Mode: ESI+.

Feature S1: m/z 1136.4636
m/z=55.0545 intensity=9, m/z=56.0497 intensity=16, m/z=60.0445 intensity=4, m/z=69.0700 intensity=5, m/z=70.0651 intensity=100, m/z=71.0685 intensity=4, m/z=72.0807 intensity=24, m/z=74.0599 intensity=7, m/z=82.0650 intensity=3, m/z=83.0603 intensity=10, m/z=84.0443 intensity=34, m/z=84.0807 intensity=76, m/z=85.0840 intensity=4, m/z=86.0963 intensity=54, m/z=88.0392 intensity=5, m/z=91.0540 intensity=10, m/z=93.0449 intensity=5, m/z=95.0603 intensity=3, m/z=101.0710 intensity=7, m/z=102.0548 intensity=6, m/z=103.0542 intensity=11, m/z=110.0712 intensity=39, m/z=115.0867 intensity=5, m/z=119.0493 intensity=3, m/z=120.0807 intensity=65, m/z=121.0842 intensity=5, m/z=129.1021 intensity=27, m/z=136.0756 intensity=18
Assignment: Small ions: 136.0756 C8H10NO+, 129.1021 C6H13N2O+, 120.0807 C8H10N+, 115.0867 C5H11N2O+, 110.0712 C5H8N3+, 103.0542 C8H7+, 102.0548 C4H8NO2+, 101.0710 C4H9N2O+, 91.0540 C7H7+, 86.0963 C5H12N+, 84.0807 C5H10N+, 84.0443 C4H6NO+, 83.0603 C4H7N2+, 74.0599 C3H8NO+, 72.0807 C4H10N+, 70.0651 C4H8N+, 69.0700 C5H9+, 56.0497 C3H6N+, 55.0545 C4H7+. Commonly read as 136.0756 (tyrosine immonium), 120.0807 (phenylalanine immonium), 110.0712 (histidine immonium), though other structures fit. tR 291 s.

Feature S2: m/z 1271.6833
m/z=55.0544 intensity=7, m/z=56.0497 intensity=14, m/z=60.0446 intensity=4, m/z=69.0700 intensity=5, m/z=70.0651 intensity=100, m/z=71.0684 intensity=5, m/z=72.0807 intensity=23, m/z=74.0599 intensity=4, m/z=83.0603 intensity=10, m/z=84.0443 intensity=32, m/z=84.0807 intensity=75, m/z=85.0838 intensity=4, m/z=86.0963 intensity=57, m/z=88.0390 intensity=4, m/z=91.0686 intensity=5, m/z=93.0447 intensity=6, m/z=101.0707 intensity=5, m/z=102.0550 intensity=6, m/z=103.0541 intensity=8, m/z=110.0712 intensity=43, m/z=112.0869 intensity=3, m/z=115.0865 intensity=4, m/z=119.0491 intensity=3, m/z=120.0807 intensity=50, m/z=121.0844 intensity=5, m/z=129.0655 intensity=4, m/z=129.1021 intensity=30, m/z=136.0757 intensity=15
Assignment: Small ions: 136.0757 C8H10NO+, 129.1021 C6H13N2O+, 120.0807 C8H10N+, 110.0712 C5H8N3+, 103.0541 C8H7+, 102.0550 C4H8NO2+, 93.0447 C5H5N2+, 86.0963 C5H12N+, 84.0807 C5H10N+, 84.0443 C4H6NO+, 83.0603 C4H7N2+, 72.0807 C4H10N+, 70.0651 C4H8N+, 69.0700 C5H9+, 56.0497 C3H6N+, 55.0544 C4H7+. Commonly read as 120.0807 (phenylalanine immonium), 110.0712 (histidine immonium), 86.0963 (leucine or isoleucine immonium), though other structures fit. tR 291 s.

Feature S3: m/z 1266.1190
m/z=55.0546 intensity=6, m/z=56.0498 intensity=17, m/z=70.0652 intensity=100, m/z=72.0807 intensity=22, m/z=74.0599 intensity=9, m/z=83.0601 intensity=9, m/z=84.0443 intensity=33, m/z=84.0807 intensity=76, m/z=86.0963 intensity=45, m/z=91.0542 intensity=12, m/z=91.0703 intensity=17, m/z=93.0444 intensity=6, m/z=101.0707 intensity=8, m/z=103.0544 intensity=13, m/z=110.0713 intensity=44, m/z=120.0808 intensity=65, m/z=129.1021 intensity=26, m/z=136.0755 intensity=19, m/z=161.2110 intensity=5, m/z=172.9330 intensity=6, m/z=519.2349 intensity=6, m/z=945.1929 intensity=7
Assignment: Small ions: 136.0755 C8H10NO+, 129.1021 C6H13N2O+, 120.0808 C8H10N+, 110.0713 C5H8N3+, 103.0544 C8H7+, 101.0707 C4H9N2O+, 93.0444 C5H5N2+, 91.0542 C7H7+, 86.0963 C5H12N+, 84.0807 C5H10N+, 84.0443 C4H6NO+, 83.0601 C4H7N2+, 74.0599 C3H8NO+, 72.0807 C4H10N+, 70.0652 C4H8N+, 56.0498 C3H6N+, 55.0546 C4H7+. Commonly read as 136.0755 (tyrosine immonium), 120.0808 (phenylalanine immonium), 110.0713 (histidine immonium), though other structures fit. tR 290 s.

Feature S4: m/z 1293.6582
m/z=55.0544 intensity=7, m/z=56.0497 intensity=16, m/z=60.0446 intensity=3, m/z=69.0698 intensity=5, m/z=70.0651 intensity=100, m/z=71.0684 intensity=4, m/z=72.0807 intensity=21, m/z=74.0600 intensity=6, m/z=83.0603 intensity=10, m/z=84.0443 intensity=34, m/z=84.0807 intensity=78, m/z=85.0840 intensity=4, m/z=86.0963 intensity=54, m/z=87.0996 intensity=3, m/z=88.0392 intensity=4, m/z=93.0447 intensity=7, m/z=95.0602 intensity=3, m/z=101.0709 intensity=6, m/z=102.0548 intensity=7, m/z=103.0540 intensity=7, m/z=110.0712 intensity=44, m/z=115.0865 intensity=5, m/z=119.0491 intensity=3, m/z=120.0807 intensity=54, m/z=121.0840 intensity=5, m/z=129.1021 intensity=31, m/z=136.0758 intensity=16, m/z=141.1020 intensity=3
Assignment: Small ions: 136.0758 C8H10NO+, 129.1021 C6H13N2O+, 120.0807 C8H10N+, 110.0712 C5H8N3+, 103.0540 C8H7+, 102.0548 C4H8NO2+, 101.0709 C4H9N2O+, 93.0447 C5H5N2+, 86.0963 C5H12N+, 84.0807 C5H10N+, 84.0443 C4H6NO+, 83.0603 C4H7N2+, 74.0600 C3H8NO+, 72.0807 C4H10N+, 70.0651 C4H8N+, 69.0698 C5H9+, 56.0497 C3H6N+, 55.0544 C4H7+. Commonly read as 136.0758 (tyrosine immonium), 120.0807 (phenylalanine immonium), 110.0712 (histidine immonium), though other structures fit. tR 291 s.

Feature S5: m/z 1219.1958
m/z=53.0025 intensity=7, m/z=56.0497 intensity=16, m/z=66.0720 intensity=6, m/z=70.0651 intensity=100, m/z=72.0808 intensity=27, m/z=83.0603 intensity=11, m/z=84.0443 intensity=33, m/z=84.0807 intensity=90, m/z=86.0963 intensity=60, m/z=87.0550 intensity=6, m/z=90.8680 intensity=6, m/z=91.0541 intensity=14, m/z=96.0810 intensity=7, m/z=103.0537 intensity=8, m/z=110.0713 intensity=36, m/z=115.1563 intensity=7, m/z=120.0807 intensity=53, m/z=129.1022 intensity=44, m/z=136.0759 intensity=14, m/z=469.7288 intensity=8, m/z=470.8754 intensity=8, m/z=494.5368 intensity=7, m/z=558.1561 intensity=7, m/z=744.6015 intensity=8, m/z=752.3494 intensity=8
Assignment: Small ions: 136.0759 C8H10NO+, 129.1022 C6H13N2O+, 120.0807 C8H10N+, 110.0713 C5H8N3+, 103.0537 C8H7+, 96.0810 C6H10N+, 91.0541 C7H7+, 87.0550 C3H7N2O+, 86.0963 C5H12N+, 84.0807 C5H10N+, 84.0443 C4H6NO+, 83.0603 C4H7N2+, 72.0808 C4H10N+, 70.0651 C4H8N+, 56.0497 C3H6N+. Commonly read as 120.0807 (phenylalanine immonium), 110.0713 (histidine immonium), 86.0963 (leucine or isoleucine immonium), though other structures fit. tR 289 s.

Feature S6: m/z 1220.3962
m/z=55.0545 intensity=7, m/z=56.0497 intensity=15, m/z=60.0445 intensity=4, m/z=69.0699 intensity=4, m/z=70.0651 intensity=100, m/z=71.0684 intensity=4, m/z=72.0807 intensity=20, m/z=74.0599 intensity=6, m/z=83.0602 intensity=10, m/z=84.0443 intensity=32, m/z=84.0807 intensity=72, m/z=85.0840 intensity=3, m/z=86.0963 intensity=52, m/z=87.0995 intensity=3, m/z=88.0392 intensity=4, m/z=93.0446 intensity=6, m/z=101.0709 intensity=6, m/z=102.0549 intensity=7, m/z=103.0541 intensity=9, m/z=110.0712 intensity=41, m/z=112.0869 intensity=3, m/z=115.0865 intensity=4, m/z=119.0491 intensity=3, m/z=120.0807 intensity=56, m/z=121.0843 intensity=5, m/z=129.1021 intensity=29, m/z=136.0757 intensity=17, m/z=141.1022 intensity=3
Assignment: Small ions: 136.0757 C8H10NO+, 129.1021 C6H13N2O+, 120.0807 C8H10N+, 110.0712 C5H8N3+, 103.0541 C8H7+, 102.0549 C4H8NO2+, 101.0709 C4H9N2O+, 93.0446 C5H5N2+, 86.0963 C5H12N+, 84.0807 C5H10N+, 84.0443 C4H6NO+, 83.0602 C4H7N2+, 74.0599 C3H8NO+, 72.0807 C4H10N+, 70.0651 C4H8N+, 56.0497 C3H6N+, 55.0545 C4H7+. Commonly read as 136.0757 (tyrosine immonium), 120.0807 (phenylalanine immonium), 110.0712 (histidine immonium), though other structures fit. tR 291 s.

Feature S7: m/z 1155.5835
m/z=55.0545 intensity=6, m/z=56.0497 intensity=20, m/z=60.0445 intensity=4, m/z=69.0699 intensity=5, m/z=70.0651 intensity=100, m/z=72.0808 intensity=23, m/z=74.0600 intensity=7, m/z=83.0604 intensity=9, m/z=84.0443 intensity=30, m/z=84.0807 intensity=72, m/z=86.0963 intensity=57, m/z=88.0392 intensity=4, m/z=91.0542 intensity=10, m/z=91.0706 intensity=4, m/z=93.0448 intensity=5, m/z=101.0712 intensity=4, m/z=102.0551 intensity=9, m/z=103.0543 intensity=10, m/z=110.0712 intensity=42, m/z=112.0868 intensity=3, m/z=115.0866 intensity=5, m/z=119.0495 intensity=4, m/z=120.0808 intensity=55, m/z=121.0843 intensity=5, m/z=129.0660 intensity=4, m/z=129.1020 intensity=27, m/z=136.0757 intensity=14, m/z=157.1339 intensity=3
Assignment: Small ions: 136.0757 C8H10NO+, 129.1020 C6H13N2O+, 120.0808 C8H10N+, 110.0712 C5H8N3+, 103.0543 C8H7+, 102.0551 C4H8NO2+, 91.0542 C7H7+, 86.0963 C5H12N+, 84.0807 C5H10N+, 84.0443 C4H6NO+, 83.0604 C4H7N2+, 74.0600 C3H8NO+, 72.0808 C4H10N+, 70.0651 C4H8N+, 56.0497 C3H6N+, 55.0545 C4H7+. Commonly read as 120.0808 (phenylalanine immonium), 110.0712 (histidine immonium), 86.0963 (leucine or isoleucine immonium), though other structures fit. tR 289 s.

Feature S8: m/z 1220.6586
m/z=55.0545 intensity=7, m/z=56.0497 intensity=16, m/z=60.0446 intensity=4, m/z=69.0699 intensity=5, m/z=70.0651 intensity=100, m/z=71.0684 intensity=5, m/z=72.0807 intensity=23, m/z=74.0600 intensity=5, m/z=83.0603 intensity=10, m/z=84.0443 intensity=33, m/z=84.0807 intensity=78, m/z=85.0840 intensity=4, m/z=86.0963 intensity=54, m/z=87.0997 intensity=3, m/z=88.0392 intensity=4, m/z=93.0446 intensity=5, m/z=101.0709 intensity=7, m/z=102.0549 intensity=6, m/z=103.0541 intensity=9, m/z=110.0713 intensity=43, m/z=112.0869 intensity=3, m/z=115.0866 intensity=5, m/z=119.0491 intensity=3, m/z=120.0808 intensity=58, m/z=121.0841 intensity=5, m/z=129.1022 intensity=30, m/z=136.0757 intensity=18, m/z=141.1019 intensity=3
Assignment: Small ions: 136.0757 C8H10NO+, 129.1022 C6H13N2O+, 120.0808 C8H10N+, 110.0713 C5H8N3+, 103.0541 C8H7+, 102.0549 C4H8NO2+, 101.0709 C4H9N2O+, 86.0963 C5H12N+, 84.0807 C5H10N+, 84.0443 C4H6NO+, 83.0603 C4H7N2+, 74.0600 C3H8NO+, 72.0807 C4H10N+, 70.0651 C4H8N+, 56.0497 C3H6N+, 55.0545 C4H7+. Commonly read as 136.0757 (tyrosine immonium), 120.0808 (phenylalanine immonium), 110.0713 (histidine immonium), though other structures fit. tR 289 s.

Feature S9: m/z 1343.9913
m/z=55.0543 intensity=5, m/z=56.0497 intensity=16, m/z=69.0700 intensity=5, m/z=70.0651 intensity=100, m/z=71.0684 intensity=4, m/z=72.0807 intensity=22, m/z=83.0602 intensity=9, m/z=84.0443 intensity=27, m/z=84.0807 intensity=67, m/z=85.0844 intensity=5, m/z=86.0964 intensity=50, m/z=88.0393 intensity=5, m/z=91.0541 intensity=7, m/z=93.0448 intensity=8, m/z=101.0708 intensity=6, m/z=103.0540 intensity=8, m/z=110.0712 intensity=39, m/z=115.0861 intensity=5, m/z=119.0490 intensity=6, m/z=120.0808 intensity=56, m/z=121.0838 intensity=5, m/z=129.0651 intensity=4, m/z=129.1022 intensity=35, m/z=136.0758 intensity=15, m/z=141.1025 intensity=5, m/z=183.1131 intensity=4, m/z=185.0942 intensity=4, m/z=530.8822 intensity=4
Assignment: Small ions: 141.1025 C7H13N2O+, 136.0758 C8H10NO+, 129.1022 C6H13N2O+, 120.0808 C8H10N+, 115.0861 C5H11N2O+, 110.0712 C5H8N3+, 103.0540 C8H7+, 101.0708 C4H9N2O+, 93.0448 C5H5N2+, 91.0541 C7H7+, 88.0393 C3H6NO2+, 86.0964 C5H12N+, 84.0807 C5H10N+, 84.0443 C4H6NO+, 83.0602 C4H7N2+, 72.0807 C4H10N+, 70.0651 C4H8N+, 56.0497 C3H6N+, 55.0543 C4H7+. Commonly read as 136.0758 (tyrosine immonium), 120.0808 (phenylalanine immonium), 110.0712 (histidine immonium), though other structures fit. tR 291 s.

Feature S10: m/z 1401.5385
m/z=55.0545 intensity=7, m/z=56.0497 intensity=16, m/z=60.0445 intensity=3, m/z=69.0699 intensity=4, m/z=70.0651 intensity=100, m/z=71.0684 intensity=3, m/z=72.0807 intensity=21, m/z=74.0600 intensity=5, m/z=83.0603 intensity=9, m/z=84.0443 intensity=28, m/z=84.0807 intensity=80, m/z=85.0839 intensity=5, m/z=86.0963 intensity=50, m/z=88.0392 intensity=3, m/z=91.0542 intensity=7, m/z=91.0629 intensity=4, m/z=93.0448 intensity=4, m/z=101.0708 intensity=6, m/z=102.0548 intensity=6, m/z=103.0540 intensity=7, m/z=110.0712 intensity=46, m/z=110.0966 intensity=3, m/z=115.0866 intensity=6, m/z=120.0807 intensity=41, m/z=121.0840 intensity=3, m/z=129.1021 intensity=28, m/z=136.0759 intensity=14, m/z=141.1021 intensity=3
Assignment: Small ions: 136.0759 C8H10NO+, 129.1021 C6H13N2O+, 120.0807 C8H10N+, 115.0866 C5H11N2O+, 110.0712 C5H8N3+, 103.0540 C8H7+, 102.0548 C4H8NO2+, 101.0708 C4H9N2O+, 91.0542 C7H7+, 86.0963 C5H12N+, 84.0807 C5H10N+, 84.0443 C4H6NO+, 83.0603 C4H7N2+, 72.0807 C4H10N+, 70.0651 C4H8N+, 56.0497 C3H6N+, 55.0545 C4H7+. Commonly read as 120.0807 (phenylalanine immonium), 110.0712 (histidine immonium), 86.0963 (leucine or isoleucine immonium), though other structures fit. tR 289 s.

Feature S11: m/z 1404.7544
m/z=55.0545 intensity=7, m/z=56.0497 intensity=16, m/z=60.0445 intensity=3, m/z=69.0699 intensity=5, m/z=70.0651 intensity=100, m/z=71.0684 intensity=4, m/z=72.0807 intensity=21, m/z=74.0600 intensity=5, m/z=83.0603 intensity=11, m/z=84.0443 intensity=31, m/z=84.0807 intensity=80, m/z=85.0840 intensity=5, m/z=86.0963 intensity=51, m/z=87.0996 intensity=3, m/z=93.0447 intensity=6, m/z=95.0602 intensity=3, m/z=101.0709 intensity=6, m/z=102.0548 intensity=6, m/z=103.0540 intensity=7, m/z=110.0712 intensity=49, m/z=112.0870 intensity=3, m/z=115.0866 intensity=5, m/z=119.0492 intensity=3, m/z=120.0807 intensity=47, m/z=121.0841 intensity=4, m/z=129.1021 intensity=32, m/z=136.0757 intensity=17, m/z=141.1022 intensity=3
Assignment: Small ions: 136.0757 C8H10NO+, 129.1021 C6H13N2O+, 120.0807 C8H10N+, 115.0866 C5H11N2O+, 110.0712 C5H8N3+, 103.0540 C8H7+, 102.0548 C4H8NO2+, 101.0709 C4H9N2O+, 93.0447 C5H5N2+, 86.0963 C5H12N+, 84.0807 C5H10N+, 84.0443 C4H6NO+, 83.0603 C4H7N2+, 72.0807 C4H10N+, 70.0651 C4H8N+, 56.0497 C3H6N+, 55.0545 C4H7+. Commonly read as 136.0757 (tyrosine immonium), 120.0807 (phenylalanine immonium), 110.0712 (histidine immonium), though other structures fit. tR 290 s.

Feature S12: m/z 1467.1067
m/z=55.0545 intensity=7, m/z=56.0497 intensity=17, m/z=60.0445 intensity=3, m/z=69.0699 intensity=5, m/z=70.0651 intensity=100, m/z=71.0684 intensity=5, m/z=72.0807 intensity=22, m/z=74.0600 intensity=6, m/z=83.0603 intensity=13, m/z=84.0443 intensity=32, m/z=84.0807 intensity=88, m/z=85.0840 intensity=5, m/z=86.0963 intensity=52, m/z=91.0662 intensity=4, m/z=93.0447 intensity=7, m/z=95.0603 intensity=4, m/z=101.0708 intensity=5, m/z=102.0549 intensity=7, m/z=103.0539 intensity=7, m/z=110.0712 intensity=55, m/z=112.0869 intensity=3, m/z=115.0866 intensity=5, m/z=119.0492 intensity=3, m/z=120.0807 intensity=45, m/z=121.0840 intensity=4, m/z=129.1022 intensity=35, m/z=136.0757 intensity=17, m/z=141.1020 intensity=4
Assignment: Small ions: 136.0757 C8H10NO+, 129.1022 C6H13N2O+, 120.0807 C8H10N+, 110.0712 C5H8N3+, 103.0539 C8H7+, 102.0549 C4H8NO2+, 101.0708 C4H9N2O+, 93.0447 C5H5N2+, 86.0963 C5H12N+, 84.0807 C5H10N+, 84.0443 C4H6NO+, 83.0603 C4H7N2+, 74.0600 C3H8NO+, 72.0807 C4H10N+, 70.0651 C4H8N+, 69.0699 C5H9+, 56.0497 C3H6N+, 55.0545 C4H7+. Commonly read as 136.0757 (tyrosine immonium), 120.0807 (phenylalanine immonium), 110.0712 (histidine immonium), though other structures fit. tR 290 s.

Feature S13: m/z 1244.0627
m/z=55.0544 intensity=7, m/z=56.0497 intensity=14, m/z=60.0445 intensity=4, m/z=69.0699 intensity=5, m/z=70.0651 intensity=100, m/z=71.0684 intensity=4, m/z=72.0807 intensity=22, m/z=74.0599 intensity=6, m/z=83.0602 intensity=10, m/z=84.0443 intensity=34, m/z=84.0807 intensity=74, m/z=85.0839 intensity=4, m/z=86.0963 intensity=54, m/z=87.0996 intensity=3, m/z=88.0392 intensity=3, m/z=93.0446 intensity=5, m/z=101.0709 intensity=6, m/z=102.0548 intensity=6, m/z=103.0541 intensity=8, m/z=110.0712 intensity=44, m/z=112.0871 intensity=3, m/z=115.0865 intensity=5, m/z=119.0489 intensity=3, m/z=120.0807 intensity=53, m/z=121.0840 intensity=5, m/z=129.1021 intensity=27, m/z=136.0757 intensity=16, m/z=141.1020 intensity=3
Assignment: Small ions: 136.0757 C8H10NO+, 129.1021 C6H13N2O+, 120.0807 C8H10N+, 110.0712 C5H8N3+, 103.0541 C8H7+, 102.0548 C4H8NO2+, 101.0709 C4H9N2O+, 93.0446 C5H5N2+, 86.0963 C5H12N+, 84.0807 C5H10N+, 84.0443 C4H6NO+, 83.0602 C4H7N2+, 74.0599 C3H8NO+, 72.0807 C4H10N+, 70.0651 C4H8N+, 56.0497 C3H6N+, 55.0544 C4H7+. Commonly read as 136.0757 (tyrosine immonium), 120.0807 (phenylalanine immonium), 110.0712 (histidine immonium), though other structures fit. tR 290 s.

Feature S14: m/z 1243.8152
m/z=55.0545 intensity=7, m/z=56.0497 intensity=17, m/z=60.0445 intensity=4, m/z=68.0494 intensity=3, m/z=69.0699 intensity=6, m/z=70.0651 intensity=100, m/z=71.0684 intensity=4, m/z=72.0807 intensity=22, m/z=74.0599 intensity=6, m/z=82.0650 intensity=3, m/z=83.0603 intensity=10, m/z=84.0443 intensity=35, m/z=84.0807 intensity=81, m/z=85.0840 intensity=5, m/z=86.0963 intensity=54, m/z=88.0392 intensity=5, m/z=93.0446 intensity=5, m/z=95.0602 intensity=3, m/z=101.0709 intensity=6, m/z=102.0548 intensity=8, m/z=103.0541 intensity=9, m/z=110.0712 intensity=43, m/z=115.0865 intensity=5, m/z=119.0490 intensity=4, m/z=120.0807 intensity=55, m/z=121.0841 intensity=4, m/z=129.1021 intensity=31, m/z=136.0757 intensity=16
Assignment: Small ions: 136.0757 C8H10NO+, 129.1021 C6H13N2O+, 120.0807 C8H10N+, 115.0865 C5H11N2O+, 110.0712 C5H8N3+, 103.0541 C8H7+, 102.0548 C4H8NO2+, 101.0709 C4H9N2O+, 93.0446 C5H5N2+, 86.0963 C5H12N+, 84.0807 C5H10N+, 84.0443 C4H6NO+, 83.0603 C4H7N2+, 74.0599 C3H8NO+, 72.0807 C4H10N+, 70.0651 C4H8N+, 69.0699 C5H9+, 56.0497 C3H6N+, 55.0545 C4H7+. Commonly read as 136.0757 (tyrosine immonium), 120.0807 (phenylalanine immonium), 110.0712 (histidine immonium), though other structures fit. tR 289 s.

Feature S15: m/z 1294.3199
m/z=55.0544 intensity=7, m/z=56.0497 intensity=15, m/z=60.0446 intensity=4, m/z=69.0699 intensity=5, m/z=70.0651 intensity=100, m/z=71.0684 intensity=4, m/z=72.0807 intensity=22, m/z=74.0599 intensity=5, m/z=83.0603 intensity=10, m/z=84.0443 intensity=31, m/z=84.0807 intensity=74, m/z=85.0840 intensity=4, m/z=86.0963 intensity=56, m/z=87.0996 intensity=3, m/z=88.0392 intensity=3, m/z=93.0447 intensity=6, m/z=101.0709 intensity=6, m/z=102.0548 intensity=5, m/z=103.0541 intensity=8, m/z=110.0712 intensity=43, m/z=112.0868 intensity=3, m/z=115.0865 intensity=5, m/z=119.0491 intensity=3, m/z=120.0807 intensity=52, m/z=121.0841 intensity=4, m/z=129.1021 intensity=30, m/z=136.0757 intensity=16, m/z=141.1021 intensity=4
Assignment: Small ions: 136.0757 C8H10NO+, 129.1021 C6H13N2O+, 120.0807 C8H10N+, 110.0712 C5H8N3+, 103.0541 C8H7+, 102.0548 C4H8NO2+, 101.0709 C4H9N2O+, 93.0447 C5H5N2+, 86.0963 C5H12N+, 84.0807 C5H10N+, 84.0443 C4H6NO+, 83.0603 C4H7N2+, 74.0599 C3H8NO+, 72.0807 C4H10N+, 70.0651 C4H8N+, 56.0497 C3H6N+, 55.0544 C4H7+. Commonly read as 136.0757 (tyrosine immonium), 120.0807 (phenylalanine immonium), 110.0712 (histidine immonium), though other structures fit. tR 288 s.

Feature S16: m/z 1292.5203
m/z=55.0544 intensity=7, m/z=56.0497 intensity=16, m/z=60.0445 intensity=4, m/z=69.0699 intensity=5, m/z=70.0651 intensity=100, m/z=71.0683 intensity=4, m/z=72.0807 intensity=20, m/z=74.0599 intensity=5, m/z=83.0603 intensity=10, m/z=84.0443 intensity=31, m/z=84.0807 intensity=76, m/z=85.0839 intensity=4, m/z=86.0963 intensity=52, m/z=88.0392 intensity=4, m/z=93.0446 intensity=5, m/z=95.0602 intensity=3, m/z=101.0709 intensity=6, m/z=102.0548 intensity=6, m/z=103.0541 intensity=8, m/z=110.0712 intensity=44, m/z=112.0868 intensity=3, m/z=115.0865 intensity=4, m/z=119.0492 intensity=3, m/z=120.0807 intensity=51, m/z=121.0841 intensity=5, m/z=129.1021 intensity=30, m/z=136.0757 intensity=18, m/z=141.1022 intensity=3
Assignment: Small ions: 136.0757 C8H10NO+, 129.1021 C6H13N2O+, 120.0807 C8H10N+, 110.0712 C5H8N3+, 103.0541 C8H7+, 102.0548 C4H8NO2+, 101.0709 C4H9N2O+, 93.0446 C5H5N2+, 86.0963 C5H12N+, 84.0807 C5H10N+, 84.0443 C4H6NO+, 83.0603 C4H7N2+, 74.0599 C3H8NO+, 72.0807 C4H10N+, 70.0651 C4H8N+, 69.0699 C5H9+, 56.0497 C3H6N+, 55.0544 C4H7+. Commonly read as 136.0757 (tyrosine immonium), 120.0807 (phenylalanine immonium), 110.0712 (histidine immonium), though other structures fit. tR 291 s.

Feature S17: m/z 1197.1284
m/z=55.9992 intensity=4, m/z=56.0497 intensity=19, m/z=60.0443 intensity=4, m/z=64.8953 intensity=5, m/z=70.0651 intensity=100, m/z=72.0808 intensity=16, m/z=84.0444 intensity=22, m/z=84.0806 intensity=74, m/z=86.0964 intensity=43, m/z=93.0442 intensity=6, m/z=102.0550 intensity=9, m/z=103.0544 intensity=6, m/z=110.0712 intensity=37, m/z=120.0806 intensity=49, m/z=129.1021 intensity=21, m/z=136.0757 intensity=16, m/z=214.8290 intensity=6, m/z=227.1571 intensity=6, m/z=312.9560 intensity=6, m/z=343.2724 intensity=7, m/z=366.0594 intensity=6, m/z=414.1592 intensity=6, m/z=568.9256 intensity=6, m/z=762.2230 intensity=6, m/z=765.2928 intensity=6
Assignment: Small ions: 136.0757 C8H10NO+, 129.1021 C6H13N2O+, 120.0806 C8H10N+, 110.0712 C5H8N3+, 103.0544 C8H7+, 102.0550 C4H8NO2+, 93.0442 C5H5N2+, 86.0964 C5H12N+, 84.0806 C5H10N+, 84.0444 C4H6NO+, 72.0808 C4H10N+, 70.0651 C4H8N+, 56.0497 C3H6N+. Commonly read as 136.0757 (tyrosine immonium), 120.0806 (phenylalanine immonium), 110.0712 (histidine immonium), though other structures fit. tR 288 s.

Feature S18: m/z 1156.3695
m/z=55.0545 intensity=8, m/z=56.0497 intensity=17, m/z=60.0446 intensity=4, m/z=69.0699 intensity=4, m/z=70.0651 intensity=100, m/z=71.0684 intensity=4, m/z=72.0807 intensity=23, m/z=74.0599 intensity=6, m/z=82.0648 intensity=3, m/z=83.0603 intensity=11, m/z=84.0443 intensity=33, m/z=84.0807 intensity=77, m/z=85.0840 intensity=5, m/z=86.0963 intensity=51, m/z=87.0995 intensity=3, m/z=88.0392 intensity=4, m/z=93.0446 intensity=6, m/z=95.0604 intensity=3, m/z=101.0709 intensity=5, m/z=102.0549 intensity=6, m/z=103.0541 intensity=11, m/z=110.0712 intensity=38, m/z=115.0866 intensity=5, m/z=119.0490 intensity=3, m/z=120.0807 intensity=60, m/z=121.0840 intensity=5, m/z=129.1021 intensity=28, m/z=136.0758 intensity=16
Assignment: Small ions: 136.0758 C8H10NO+, 129.1021 C6H13N2O+, 120.0807 C8H10N+, 110.0712 C5H8N3+, 103.0541 C8H7+, 102.0549 C4H8NO2+, 101.0709 C4H9N2O+, 93.0446 C5H5N2+, 86.0963 C5H12N+, 84.0807 C5H10N+, 84.0443 C4H6NO+, 83.0603 C4H7N2+, 74.0599 C3H8NO+, 72.0807 C4H10N+, 70.0651 C4H8N+, 56.0497 C3H6N+, 55.0545 C4H7+. Commonly read as 136.0758 (tyrosine immonium), 120.0807 (phenylalanine immonium), 110.0712 (histidine immonium), though other structures fit. tR 289 s.

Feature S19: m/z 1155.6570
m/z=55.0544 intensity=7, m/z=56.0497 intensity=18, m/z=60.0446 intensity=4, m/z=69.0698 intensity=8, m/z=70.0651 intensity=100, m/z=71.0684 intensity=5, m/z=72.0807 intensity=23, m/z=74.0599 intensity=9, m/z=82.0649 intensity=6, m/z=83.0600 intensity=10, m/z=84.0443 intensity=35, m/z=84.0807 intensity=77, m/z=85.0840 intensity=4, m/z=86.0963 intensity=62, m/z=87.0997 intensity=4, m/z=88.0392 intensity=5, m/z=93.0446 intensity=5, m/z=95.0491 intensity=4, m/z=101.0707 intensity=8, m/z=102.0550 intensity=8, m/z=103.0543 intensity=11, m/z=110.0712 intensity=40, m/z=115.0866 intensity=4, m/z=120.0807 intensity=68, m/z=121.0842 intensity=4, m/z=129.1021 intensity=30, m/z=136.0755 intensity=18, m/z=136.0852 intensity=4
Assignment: Small ions: 136.0755 C8H10NO+, 129.1021 C6H13N2O+, 120.0807 C8H10N+, 110.0712 C5H8N3+, 103.0543 C8H7+, 102.0550 C4H8NO2+, 101.0707 C4H9N2O+, 86.0963 C5H12N+, 84.0807 C5H10N+, 84.0443 C4H6NO+, 83.0600 C4H7N2+, 82.0649 C5H8N+, 74.0599 C3H8NO+, 72.0807 C4H10N+, 70.0651 C4H8N+, 69.0698 C5H9+, 56.0497 C3H6N+, 55.0544 C4H7+. Commonly read as 136.0755 (tyrosine immonium), 120.0807 (phenylalanine immonium), 110.0712 (histidine immonium), though other structures fit. tR 289 s.

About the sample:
Species: Mus musculus
Acquired on: Q Exactive
Extract: 70% methanol
Material: blood serum
Project: BAAT knockout mouse metabolome
